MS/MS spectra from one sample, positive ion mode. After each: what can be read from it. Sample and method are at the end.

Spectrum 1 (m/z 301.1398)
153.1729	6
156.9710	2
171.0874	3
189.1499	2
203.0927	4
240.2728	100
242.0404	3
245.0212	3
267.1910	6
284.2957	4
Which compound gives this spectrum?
Composition C16H22NaO4+; not identified further. Another ion of the same compound would help confirm this. Eluted at 15.7 min.

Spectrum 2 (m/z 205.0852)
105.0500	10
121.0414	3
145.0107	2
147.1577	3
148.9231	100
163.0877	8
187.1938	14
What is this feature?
Tentative composition C12H13O3+. This scan alone may not settle the call. Much of the strong signal is not assigned to this ion. Eluted at 15.8 min.

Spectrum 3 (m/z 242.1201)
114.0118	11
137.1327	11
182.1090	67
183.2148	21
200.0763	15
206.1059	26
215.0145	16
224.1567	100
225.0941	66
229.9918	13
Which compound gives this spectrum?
Tentative composition C12H20NO2S+. Much of the strong signal is not assigned to this ion. Eluted at 15.9 min.

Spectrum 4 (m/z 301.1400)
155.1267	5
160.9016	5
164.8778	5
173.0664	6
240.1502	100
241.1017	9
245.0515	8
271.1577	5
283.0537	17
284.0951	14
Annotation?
Ion C16H22NaO4+, likely [M+Na]+ of C16H22O4; structure open. Class: Benzene and substituted derivatives. Another ion of the same compound would help confirm this. Eluted at 16.1 min.

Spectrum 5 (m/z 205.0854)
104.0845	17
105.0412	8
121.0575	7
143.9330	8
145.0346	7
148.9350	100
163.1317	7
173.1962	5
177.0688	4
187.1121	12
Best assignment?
Tentative composition C12H13O3+. This scan alone may not settle the call. Much of the strong signal is not assigned to this ion. Eluted at 16.1 min.

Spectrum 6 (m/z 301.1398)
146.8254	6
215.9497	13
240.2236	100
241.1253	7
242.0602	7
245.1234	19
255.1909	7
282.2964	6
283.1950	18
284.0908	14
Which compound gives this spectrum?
Tentative composition C16H22NaO4+. Another ion of the same compound would help confirm this. Eluted at 16.2 min.

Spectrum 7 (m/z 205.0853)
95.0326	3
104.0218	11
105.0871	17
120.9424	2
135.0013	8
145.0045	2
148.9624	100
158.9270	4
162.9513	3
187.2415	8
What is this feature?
Tentative composition C12H13O3+. This scan alone may not settle the call. Much of the strong signal is not assigned to this ion. Eluted at 16.7 min.

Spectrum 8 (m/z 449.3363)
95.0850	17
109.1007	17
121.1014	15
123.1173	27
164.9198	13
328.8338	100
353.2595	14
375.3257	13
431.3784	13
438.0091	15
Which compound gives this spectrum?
Tentative composition C26H45N2O4+. This scan alone may not settle the call. Eluted at 16.7 min.

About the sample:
Acquired on: LTQ Velos ETD
Run type: blank
Method: LC-MS/MS lipidomics, positive mode
Title: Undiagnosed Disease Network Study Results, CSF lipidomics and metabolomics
